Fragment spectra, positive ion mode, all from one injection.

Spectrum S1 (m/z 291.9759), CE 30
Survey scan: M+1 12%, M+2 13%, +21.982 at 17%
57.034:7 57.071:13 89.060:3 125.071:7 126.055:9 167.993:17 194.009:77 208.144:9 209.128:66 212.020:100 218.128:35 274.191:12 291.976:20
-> Neutral losses: SO3 to 212.020. Retention 0.5 min.

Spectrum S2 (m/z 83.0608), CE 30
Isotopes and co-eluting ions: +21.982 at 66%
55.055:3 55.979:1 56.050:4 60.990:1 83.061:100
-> Best ion formula, uncertain: C4H7N2+. Retention 7.3 min.

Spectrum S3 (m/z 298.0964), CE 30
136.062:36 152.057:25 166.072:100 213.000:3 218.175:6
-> [M+H]+ of C11H15N5O3S; best candidate, uncertain: 5'-methylthioadenosine, CSCC1OC(n2cnc3c(N)ncnc32)C(O)C1O. (p = 0.68) The spectrum may be mixed. Retention 5.3 min.
Structure candidates for C11H15N5O3S [M+H]+, most likely first: 68% 5'-methylthioadenosine, CSCC1OC(n2cnc3c(N)ncnc32)C(O)C1O; 32% none of these
Peak formulas, by exact mass: 136.062 = C5H6N5+; 152.057 = C5H6N5O+; 166.072 = C6H8N5O+

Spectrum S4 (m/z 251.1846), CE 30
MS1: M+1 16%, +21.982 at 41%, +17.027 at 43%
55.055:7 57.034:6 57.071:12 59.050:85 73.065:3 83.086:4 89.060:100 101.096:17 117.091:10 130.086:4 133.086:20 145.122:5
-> [M+H]+ of C12H26O5, probably Tetraethyleneglycol monobutyl ether, CCCCOCCOCCOCCOCCO. Likely class: Organooxygen compounds. (p = 0.78). Retention 0.6 min.
Structure candidates for C12H26O5 [M+H]+, most likely first: 78% Tetraethyleneglycol monobutyl ether, CCCCOCCOCCOCCOCCO; 22% none of these
Peak formulas, by exact mass: 55.055 = C4H7+; 57.034 = C3H5O+; 57.071 = C4H9+ from *CCCC; 59.050 = C3H7O+; 83.086 = C6H11+; 89.060 = C4H9O2+ from *CCOCCO; 101.096 = C6H13O+ from *CCOCCCC; 117.091 = C6H13O2+ from *OCCOCCCC; 133.086 = C6H13O3+ from *CCOCCOCCO; 145.122 = C8H17O2+ from *CCOCCOCCCC

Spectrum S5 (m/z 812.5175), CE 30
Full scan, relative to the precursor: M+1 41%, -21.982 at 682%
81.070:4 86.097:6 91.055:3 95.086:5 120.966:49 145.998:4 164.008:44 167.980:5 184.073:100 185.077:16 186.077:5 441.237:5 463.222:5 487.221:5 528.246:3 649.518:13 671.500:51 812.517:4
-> Best ion formula, uncertain: C45H76NNaO8P+. Likely class: Glycerophospholipids. (p = 0.74). Retention 6.5 min.
Peak formulas, by exact mass: 86.097 = C5H12N+; 95.086 = C7H11+; 164.008 = C2H8NNaO4P+; 441.237 = C21H39NaO6P+; 463.222 = C23H37NaO6P+; 487.221 = C25H37NaO6P+; 812.517 = precursor

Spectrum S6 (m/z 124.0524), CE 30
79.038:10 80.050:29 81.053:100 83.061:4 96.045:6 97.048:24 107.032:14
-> Small ions: 96.045 C5H6NO+, 80.050 C5H6N+. The spectrum may be mixed. Retention 0.7 min.

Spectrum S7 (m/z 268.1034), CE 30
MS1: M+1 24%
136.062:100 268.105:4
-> Tentatively Adenosine, Nc1ncnc2c1ncn2C1OC(CO)C(O)C1O or a related isomer (C10H13N5O4, [M+H]+). (p = 0.64). Retention 5.8 min.
Structure candidates for C10H13N5O4 [M+H]+, most likely first: 37% Adenosine, Nc1ncnc2c1ncn2C1OC(CO)C(O)C1O; 63% none of these
Peak formulas, by exact mass: 136.062 = C5H6N5+; 268.105 = precursor

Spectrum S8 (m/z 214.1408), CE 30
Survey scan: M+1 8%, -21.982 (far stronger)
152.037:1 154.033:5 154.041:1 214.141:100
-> The ion is C9H21NNaO3+. This ion alone may not settle the call. Retention 1.9 min.

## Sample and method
Sample origin: Mus musculus
Instrument: Thermo Q Exactive HF-X Orbitrap
Method: HILIC positive mode
Material: Liver
Treatment: fasting 18 h
Extract: acetonitrile/methanol/water 4/4/2
Genotype: hepatic Pptc7 knockout
Run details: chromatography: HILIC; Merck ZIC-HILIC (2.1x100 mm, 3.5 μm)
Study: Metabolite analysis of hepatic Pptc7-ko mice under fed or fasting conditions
